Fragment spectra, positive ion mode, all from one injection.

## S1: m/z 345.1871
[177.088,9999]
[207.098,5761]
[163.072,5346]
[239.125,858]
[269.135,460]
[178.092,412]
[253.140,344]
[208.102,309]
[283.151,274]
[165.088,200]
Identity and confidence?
Ion formula probably C15H30NaO7+. Another ion of the same compound would help confirm this. Estimated probability 0.54. Observed at 3.8 min.
Peaks:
269.135 = C12H22NaO5+ (loss of C3H8O2)
239.125 = C11H20NaO4+ (loss of C4H10O3)

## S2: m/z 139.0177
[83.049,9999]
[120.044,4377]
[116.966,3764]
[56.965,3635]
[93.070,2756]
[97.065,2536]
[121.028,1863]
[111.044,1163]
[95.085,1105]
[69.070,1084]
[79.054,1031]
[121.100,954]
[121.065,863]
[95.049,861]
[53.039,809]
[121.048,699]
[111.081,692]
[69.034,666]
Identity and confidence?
Probably not a sample metabolite as such: calcium adduct ion, CaC4H7N2O+. This scan alone may not settle the call. Estimated probability 0.77. Observed at 3.8 min.

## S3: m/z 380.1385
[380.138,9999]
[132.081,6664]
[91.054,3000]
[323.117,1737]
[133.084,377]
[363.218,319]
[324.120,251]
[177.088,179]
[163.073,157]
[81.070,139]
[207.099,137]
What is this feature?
Likely Benzomalvin B, CN1C(=O)c2ccccc2-n2c(nc3ccccc3c2=O)C1=Cc1ccccc1 (C24H17N3O2, [M+H]+). Estimated probability 0.88. Observed at 3.9 min.
Peaks:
380.138 = C24H18N3O2+ precursor
323.117 = C22H15N2O+ (loss of C2H3NO)
132.081 = C9H10N+
91.054 = C7H7+ benzyl/tropylium
Chance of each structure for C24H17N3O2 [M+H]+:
88% Benzomalvin B, CN1C(=O)c2ccccc2-n2c(nc3ccccc3c2=O)C1=Cc1ccccc1
12% something else

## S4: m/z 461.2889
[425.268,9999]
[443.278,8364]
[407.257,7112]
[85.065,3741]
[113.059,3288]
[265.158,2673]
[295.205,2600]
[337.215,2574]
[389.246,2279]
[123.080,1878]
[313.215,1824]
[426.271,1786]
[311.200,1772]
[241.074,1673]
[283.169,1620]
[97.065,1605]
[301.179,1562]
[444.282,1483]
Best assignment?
Neutral losses: H2O to 443.278, 2 H2O to 425.268, 3 H2O to 407.257. By mass alone: 123.080 C8H11O+, 113.059 C6H9O2+, 97.065 C6H9O+, 85.065 C5H9O+. Observed at 4.0 min.

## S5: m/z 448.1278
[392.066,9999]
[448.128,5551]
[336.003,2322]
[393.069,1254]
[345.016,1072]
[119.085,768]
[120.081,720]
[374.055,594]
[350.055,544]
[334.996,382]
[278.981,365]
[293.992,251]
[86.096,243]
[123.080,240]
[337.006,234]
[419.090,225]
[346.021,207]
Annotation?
Likely metal adduct ion. Estimated probability 0.50. Observed at 4.0 min.

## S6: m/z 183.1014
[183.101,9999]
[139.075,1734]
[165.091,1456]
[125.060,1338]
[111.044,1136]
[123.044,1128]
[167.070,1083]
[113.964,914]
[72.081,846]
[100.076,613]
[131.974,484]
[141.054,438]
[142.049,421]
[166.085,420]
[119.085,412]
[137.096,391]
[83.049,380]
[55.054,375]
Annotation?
Likely formula C10H14O3 ([M+H]+, ion C10H15O3+). Estimated probability 0.87. Observed at 4.0 min.
Peaks:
183.101 = C10H15O3+ precursor
167.070 = C9H11O3+ (loss of CH4)
165.091 = C10H13O2+ (loss of H2O)
141.054 = C7H9O3+ (loss of C3H6)
139.075 = C8H11O2+ (loss of C2H4O)
137.096 = C9H13O+ (loss of CH2O2)
125.060 = C7H9O2+ (loss of C3H6O)
123.044 = C7H7O2+ (loss of C3H8O)
119.085 = C9H11+ (loss of CH2O2 + H2O)
111.044 = C6H7O2+ (loss of C4H8O)
83.049 = C5H7O+ (loss of C5H8O2)
55.054 = C4H7+ (loss of C6H8O3)

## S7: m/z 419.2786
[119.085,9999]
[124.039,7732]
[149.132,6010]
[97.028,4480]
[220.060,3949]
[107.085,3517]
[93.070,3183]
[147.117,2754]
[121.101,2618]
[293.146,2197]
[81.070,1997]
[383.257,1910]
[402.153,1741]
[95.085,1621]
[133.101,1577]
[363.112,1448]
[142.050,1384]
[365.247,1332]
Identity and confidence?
Neutral losses: 2 H2O to 383.257, 3 H2O to 365.247. By mass alone: 149.132 C11H17+, 147.117 C11H15+, 142.050 C6H8NO3+, 133.101 C10H13+, 124.039 C6H6NO2+, 121.101 C9H13+, 119.085 C9H11+, 107.085 C8H11+, 97.028 C5H5O2+, 95.085 C7H11+, 93.070 C7H9+, 81.070 C6H9+. Observed at 4.0 min.

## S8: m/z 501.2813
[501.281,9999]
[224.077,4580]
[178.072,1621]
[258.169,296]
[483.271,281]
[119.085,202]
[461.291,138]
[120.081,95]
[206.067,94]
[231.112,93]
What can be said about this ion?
Ion formula probably C27H42NaO7+. This scan alone may not settle the call. Observed at 4.1 min.

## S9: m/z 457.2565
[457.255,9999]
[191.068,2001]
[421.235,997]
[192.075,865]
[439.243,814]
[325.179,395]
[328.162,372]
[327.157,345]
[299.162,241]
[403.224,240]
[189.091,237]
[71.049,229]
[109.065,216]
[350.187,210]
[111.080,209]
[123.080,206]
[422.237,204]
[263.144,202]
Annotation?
Likely formula C25H38O6 ([M+Na]+, ion C25H38NaO6+). This scan alone may not settle the call. Estimated probability 0.86. Observed at 4.1 min.
Peaks:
457.255 = C25H38NaO6+ precursor
439.243 = C25H36NaO5+ (loss of H2O)
327.157 = C18H24NaO4+ (loss of C7H14O2)
299.162 = C17H24NaO3+ (loss of C8H14O3)
191.068 = C9H12NaO3+
189.091 = C12H13O2+
123.080 = C8H11O+
111.080 = C7H11O+
109.065 = C7H9O+
71.049 = C4H7O+

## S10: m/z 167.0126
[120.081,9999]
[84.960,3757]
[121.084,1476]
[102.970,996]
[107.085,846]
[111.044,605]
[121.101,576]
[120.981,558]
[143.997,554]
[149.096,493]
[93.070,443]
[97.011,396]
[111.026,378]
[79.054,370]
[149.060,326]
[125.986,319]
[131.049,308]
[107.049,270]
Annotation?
Probably not a sample metabolite as such: calcium adduct ion, CaC5H7N2O2+. This scan alone may not settle the call. Estimated probability 0.74. Observed at 4.2 min.

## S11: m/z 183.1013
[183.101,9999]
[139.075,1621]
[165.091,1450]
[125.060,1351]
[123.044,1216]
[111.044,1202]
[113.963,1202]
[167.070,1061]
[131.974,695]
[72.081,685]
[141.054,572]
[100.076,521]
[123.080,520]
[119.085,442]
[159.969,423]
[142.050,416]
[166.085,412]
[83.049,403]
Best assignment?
Likely formula C10H14O3 ([M+H]+, ion C10H15O3+). Estimated probability 0.86. Observed at 4.2 min.
Peaks:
183.101 = C10H15O3+ precursor
167.070 = C9H11O3+ (loss of CH4)
165.091 = C10H13O2+ (loss of H2O)
141.054 = C7H9O3+ (loss of C3H6)
139.075 = C8H11O2+ (loss of C2H4O)
125.060 = C7H9O2+ (loss of C3H6O)
123.080 = C8H11O+ (loss of C2H4O2)
123.044 = C7H7O2+ (loss of C3H8O)
119.085 = C9H11+ (loss of CH2O2 + H2O)
111.044 = C6H7O2+ (loss of C4H8O)
83.049 = C5H7O+ (loss of C5H8O2)

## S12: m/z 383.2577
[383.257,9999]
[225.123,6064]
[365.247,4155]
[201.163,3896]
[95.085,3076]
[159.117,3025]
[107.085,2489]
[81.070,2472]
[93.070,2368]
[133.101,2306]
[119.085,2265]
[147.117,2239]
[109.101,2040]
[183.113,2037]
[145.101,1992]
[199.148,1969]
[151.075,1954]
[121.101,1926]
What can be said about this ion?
Neutral losses: H2O to 365.247. By mass alone: 159.117 C12H15+, 147.117 C11H15+, 145.101 C11H13+, 133.101 C10H13+, 121.101 C9H13+, 119.085 C9H11+, 109.101 C8H13+, 107.085 C8H11+, 95.085 C7H11+, 93.070 C7H9+, 81.070 C6H9+. Observed at 4.2 min.

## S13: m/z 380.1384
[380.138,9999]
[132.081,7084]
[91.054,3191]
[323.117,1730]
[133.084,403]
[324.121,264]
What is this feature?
Likely Benzomalvin B, CN1C(=O)c2ccccc2-n2c(nc3ccccc3c2=O)C1=Cc1ccccc1 (C24H17N3O2, [M+H]+). Estimated probability 0.71. Observed at 4.3 min.
Peaks:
380.138 = C24H18N3O2+ precursor
323.117 = C22H15N2O+ (loss of C2H3NO)
132.081 = C9H10N+
91.054 = C7H7+ benzyl/tropylium
Chance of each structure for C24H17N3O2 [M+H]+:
71% Benzomalvin B, CN1C(=O)c2ccccc2-n2c(nc3ccccc3c2=O)C1=Cc1ccccc1
29% something else

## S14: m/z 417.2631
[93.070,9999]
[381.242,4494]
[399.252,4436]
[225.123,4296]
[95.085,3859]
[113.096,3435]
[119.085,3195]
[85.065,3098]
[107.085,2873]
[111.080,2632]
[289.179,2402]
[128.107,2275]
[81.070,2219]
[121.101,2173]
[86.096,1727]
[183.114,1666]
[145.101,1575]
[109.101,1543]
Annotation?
Neutral losses: H2O to 399.252, 2 H2O to 381.242. By mass alone: 145.101 C11H13+, 128.107 C7H14NO+, 121.101 C9H13+, 119.085 C9H11+, 113.096 C7H13O+, 111.080 C7H11O+, 109.101 C8H13+, 107.085 C8H11+, 95.085 C7H11+, 93.070 C7H9+, 86.096 C5H12N+, 85.065 C5H9O+, 81.070 C6H9+. Observed at 4.3 min.

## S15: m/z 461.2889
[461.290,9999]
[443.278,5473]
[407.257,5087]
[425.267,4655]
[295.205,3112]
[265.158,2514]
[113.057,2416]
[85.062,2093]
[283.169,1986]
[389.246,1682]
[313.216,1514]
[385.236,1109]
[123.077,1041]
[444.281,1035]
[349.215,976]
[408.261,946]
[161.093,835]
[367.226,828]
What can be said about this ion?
Likely formula C27H40O6 ([M+H]+, ion C27H41O6+). Estimated probability 0.75. Observed at 4.3 min.
Peaks:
461.290 = C27H41O6+ precursor
443.278 = C27H39O5+ (loss of H2O)
425.267 = C27H37O4+ (loss of 2 H2O)
407.257 = C27H35O3+ (loss of 3 H2O)
389.246 = C27H33O2+ (loss of H8O4)
385.236 = C24H33O4+ (loss of C3H8O2)
367.226 = C24H31O3+ (loss of C3H10O3)
349.215 = C24H29O2+ (loss of C3H12O4)
313.216 = C21H29O2+ (loss of C6H12O4)
295.205 = C21H27O+ (loss of C6H14O5)
283.169 = C19H23O2+ (loss of C8H18O4)

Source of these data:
Organism: Alternaria
Mass spectrometer: Q Exactive
Run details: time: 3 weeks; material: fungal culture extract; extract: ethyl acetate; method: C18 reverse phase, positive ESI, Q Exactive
Dataset: Chemical and Genetic Fungal Diversity
Accession: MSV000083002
